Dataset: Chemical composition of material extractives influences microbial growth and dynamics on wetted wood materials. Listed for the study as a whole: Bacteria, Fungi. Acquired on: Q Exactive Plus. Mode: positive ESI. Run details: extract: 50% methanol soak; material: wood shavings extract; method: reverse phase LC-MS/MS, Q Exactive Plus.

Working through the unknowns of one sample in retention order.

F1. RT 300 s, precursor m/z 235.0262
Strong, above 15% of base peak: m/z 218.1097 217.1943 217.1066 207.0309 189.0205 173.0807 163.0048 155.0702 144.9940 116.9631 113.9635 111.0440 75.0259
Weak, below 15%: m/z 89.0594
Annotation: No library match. Formula: undetermined. Losses from the precursor: CO to 207.0309, CH2O2 to 189.0205, SO3 to 155.0702. Fragments with one fitting formula: 155.0702 C8H11O3+, 111.0440 C6H7O2+, 89.0594 C4H9O2+.

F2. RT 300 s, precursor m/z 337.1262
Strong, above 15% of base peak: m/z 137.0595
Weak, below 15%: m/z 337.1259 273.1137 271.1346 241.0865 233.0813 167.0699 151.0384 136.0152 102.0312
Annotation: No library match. Formula candidates: C15H22NaO7+ (83% of fragment height).

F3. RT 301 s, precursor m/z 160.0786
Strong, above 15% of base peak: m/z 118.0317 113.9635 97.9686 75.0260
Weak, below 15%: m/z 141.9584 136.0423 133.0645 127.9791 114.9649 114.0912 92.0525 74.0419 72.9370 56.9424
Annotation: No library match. Formula: undetermined. Losses from the precursor: C3H6 to 118.0317. Fragments with one fitting formula: 114.0912 C6H12NO+.

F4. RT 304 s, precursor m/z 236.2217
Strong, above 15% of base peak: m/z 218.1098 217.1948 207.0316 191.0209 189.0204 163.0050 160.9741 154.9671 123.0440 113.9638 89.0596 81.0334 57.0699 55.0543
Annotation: Ion formula probably C12H30NO3+. Much of the strong signal is not assigned to this ion.

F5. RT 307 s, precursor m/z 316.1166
Strong, above 15% of base peak: m/z 298.1073 [C17H16NO4+ (loss of H2O)] 267.0871 164.0703 [C9H10NO2+] 149.0597 [C9H9O2+]
Weak, below 15%: m/z 299.1107 266.0807 176.9867 150.0629 148.1664 148.0009 139.0390 [C7H7O3+] 137.0592 [C8H9O2+] 105.0335 91.0540 [C7H7+]
Annotation: C17H18NO5+; most likely C17H17NO5 as [M+H]+. No structure assigned.

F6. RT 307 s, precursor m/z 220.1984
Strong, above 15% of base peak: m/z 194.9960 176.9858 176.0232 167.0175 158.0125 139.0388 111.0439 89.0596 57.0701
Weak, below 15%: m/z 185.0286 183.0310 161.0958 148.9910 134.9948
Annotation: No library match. Formula: undetermined.

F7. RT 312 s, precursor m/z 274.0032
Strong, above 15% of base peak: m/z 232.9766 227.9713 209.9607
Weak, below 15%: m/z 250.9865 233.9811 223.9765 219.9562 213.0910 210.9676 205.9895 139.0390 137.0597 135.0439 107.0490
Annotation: Likely inorganic or metal-containing ion.

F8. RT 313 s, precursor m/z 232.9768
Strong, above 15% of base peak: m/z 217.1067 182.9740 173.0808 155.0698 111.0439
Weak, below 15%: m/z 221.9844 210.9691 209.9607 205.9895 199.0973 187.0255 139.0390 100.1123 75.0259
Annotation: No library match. Formula: undetermined.

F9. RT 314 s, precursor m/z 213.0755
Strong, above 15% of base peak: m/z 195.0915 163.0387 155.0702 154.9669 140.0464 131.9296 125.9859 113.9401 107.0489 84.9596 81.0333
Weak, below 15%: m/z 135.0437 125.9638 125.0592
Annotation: C10H13O5+; most likely C10H12O5 as [M+H]+. No structure assigned.

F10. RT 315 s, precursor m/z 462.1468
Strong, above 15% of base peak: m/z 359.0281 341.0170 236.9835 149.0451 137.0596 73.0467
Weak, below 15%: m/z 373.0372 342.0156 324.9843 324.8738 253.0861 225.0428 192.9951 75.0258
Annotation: Likely siloxane background ion.

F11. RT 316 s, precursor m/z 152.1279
Strong, above 15% of base peak: m/z 135.1013 [C6H15O3+ (loss of NH3)] 117.0909 [C6H13O2+ (loss of H2O + NH3)] 89.0596 [C4H9O2+ (loss of C2H9NO)] 73.0647 [C4H9O+ (loss of C2H9NO2)]
Weak, below 15%: m/z 136.1049 125.0596 111.9682 111.0438 107.0854 93.0698 91.0541 90.0630 74.0680 59.0493
Annotation: [M+NH4]+ of C6H14O3; best candidate, uncertain: 2-(2-Ethoxyethoxy)ethanol, CCOCCOCCO. Likely class: Organooxygen compounds.
Chance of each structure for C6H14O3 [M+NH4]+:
  0.50 2-(2-Ethoxyethoxy)ethanol, CCOCCOCCO
  0.50 not listed

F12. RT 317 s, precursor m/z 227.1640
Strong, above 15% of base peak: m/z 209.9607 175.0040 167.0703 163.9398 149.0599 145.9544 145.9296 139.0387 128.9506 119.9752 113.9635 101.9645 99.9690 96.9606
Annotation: Likely inorganic or metal-containing ion.

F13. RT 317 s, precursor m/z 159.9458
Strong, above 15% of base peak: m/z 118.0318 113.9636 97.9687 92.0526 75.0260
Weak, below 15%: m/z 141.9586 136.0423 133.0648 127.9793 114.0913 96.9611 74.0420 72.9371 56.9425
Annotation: Likely inorganic or metal-containing ion.

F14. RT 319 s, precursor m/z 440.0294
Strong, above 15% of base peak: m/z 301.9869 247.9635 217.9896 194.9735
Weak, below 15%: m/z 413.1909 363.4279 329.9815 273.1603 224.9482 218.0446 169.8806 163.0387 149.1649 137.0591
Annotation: Likely inorganic or metal-containing ion.

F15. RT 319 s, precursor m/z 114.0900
Strong, above 15% of base peak: m/z 114.0913 [precursor]
Weak, below 15%: m/z 97.0647 [C6H9O+ (loss of NH3)] 96.0807 [C6H10N+ (loss of H2O)] 95.0492 86.0599 [C4H8NO+ (loss of C2H4)] 79.0542 [C6H7+ (loss of H2O + NH3)] 73.0648 [C4H9O+ (loss of C2H3N)] 72.9371 72.0807 [C4H10N+ (loss of C2H2O)] 71.0490 [C4H7O+ (loss of C2H5N)] 69.0699 [C5H9+ (loss of CH3NO)] 68.0494 [C4H6N+ (loss of C2H6O)] 67.0543 [C5H7+ (loss of CH5NO)] 55.0179 [C3H3O+ (loss of C3H9N)]
Annotation: C6H12NO+; most likely C6H11NO as [M+H]+. No structure assigned.

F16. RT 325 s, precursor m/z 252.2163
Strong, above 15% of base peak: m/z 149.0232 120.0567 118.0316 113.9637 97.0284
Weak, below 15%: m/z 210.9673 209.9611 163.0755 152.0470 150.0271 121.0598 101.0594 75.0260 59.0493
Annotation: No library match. Formula: undetermined.

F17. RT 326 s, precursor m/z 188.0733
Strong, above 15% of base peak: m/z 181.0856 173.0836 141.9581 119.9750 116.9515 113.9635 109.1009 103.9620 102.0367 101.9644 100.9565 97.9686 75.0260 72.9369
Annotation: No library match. Formula: undetermined. Fragments with one fitting formula: 109.1009 C8H13+.

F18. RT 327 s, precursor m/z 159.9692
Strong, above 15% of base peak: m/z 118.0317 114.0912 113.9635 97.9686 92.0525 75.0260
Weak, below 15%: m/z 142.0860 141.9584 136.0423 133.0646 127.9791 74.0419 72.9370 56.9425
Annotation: Likely inorganic or metal-containing ion.

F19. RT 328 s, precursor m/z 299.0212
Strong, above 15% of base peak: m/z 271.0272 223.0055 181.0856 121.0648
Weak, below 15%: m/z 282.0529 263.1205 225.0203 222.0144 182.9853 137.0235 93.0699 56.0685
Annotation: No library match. Formula: undetermined. Losses from the precursor: CO to 271.0272. Fragments with one fitting formula: 121.0648 C8H9O+, 93.0699 C7H9+.

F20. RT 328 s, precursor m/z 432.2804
Strong, above 15% of base peak: m/z 133.0857 [C6H13O3+ (*CCOCCOCCO)] 98.9841 89.0597 [C4H9O2+ (*CCOCCO)]
Weak, below 15%: m/z 298.9996 274.7127 193.1797 181.0853 [C10H13O3+] 149.0234 [C8H5O3+] 123.0435 [C7H7O2+] 53.9572
Annotation: [M+NH4]+ of C18H38O10, probably Nonaethylene glycol, OCCOCCOCCOCCOCCOCCOCCOCCOCCO. Likely class: Organooxygen compounds.
Chance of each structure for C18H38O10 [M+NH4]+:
  0.86 Nonaethylene glycol, OCCOCCOCCOCCOCCOCCOCCOCCOCCO
  0.14 not listed

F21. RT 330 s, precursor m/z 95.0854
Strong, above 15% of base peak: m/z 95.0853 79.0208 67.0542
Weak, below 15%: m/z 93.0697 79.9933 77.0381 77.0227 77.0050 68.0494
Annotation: Ion formula C7H11+; adduct and structure open. May be an in-source fragment.

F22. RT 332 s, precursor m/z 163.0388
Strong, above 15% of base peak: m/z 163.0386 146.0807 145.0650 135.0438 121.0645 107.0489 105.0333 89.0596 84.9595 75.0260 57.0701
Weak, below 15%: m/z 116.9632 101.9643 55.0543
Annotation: Ion formula C9H7O3+; adduct and structure open.

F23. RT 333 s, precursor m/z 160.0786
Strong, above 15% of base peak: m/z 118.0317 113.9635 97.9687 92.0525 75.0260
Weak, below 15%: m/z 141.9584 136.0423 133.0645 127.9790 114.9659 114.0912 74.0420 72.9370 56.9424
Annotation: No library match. Formula: undetermined. Losses from the precursor: C3H6 to 118.0317. Fragments with one fitting formula: 114.0912 C6H12NO+.

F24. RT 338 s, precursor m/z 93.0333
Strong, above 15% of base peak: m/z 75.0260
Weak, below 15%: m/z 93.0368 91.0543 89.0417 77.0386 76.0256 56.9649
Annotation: Ion formula probably C6H5O+. This ion alone may not settle the call.

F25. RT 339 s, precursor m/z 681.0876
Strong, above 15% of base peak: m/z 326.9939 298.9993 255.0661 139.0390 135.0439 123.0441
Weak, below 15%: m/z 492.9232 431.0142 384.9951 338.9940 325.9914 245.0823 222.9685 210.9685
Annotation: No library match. Formula: undetermined. Fragments with one fitting formula: 139.0390 C7H7O3+, 123.0441 C7H7O2+.

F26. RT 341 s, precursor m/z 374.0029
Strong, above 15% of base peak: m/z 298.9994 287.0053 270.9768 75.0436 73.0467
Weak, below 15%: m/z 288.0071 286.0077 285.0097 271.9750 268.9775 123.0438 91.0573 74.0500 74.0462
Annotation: Likely siloxane background ion.

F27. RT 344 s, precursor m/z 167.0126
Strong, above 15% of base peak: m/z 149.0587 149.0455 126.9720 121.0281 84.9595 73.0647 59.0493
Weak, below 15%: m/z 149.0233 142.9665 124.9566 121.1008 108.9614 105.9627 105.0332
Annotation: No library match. Formula: undetermined. Fragments with one fitting formula: 59.0493 C3H7O+.

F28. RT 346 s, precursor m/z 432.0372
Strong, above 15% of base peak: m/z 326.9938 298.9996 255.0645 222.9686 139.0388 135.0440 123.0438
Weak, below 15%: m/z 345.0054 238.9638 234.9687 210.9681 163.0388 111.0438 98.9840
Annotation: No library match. Formula candidates: C11H18N3O11S2+ (96% of fragment height). Fragments with one fitting formula: 139.0388 C7H7O3+, 123.0438 C7H7O2+, 111.0438 C6H7O2+.

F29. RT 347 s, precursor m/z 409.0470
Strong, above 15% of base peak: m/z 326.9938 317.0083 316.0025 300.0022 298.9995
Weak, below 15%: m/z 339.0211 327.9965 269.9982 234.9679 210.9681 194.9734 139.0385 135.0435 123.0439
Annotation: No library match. Formula: undetermined. Fragments with one fitting formula: 139.0385 C7H7O3+, 123.0439 C7H7O2+.
